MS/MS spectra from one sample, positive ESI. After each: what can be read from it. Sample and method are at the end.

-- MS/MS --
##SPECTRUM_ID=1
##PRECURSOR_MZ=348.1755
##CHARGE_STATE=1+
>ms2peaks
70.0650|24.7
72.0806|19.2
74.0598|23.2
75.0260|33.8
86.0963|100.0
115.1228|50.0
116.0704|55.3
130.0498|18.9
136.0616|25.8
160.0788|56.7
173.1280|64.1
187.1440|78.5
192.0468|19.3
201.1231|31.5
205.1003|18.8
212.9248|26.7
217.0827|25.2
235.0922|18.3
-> Low-mass fragments fit 130.0498 C5H8NO3+, 116.0704 C5H10NO2+, 115.1228 C6H15N2+, 86.0963 C5H12N+, 74.0598 C3H8NO+, 72.0806 C4H10N+, 70.0650 C4H8N+. Often a marker: 86.0963 (leucine or isoleucine immonium), 70.0650 (proline immonium); isomers are possible. Eluted at 1.7 min.

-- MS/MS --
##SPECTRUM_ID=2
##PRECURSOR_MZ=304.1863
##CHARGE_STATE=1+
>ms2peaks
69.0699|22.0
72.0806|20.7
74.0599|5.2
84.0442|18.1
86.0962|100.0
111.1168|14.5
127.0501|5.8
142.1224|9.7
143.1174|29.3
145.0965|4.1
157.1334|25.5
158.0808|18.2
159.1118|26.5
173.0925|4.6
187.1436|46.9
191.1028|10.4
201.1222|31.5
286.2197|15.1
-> Low-mass fragments fit 111.1168 C8H15+, 86.0962 C5H12N+, 84.0442 C4H6NO+, 74.0599 C3H8NO+, 72.0806 C4H10N+, 69.0699 C5H9+. Often a marker: 86.0962 (leucine or isoleucine immonium), 84.0442 (glutamate or glutamine fragment); isomers are possible. Eluted at 1.7 min.

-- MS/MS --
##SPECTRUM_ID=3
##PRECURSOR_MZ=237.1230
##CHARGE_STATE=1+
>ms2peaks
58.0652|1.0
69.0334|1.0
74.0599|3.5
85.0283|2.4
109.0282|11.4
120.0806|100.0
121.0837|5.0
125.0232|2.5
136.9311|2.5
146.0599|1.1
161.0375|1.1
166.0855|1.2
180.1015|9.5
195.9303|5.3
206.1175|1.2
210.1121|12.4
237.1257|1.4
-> Low-mass fragments fit 120.0806 C8H10N+. Often a marker: 120.0806 (phenylalanine immonium); isomers are possible. Eluted at 1.7 min.

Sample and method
Organisms in the study include: Bacteria, Fungi
Mass spectrometer: Q Exactive Plus
Sample: extract: ethanol swab extract; method: reverse phase LC-MS/MS, Q Exactive Plus; material: surface swab extract (ethanol) of wetted wood coupon
Study: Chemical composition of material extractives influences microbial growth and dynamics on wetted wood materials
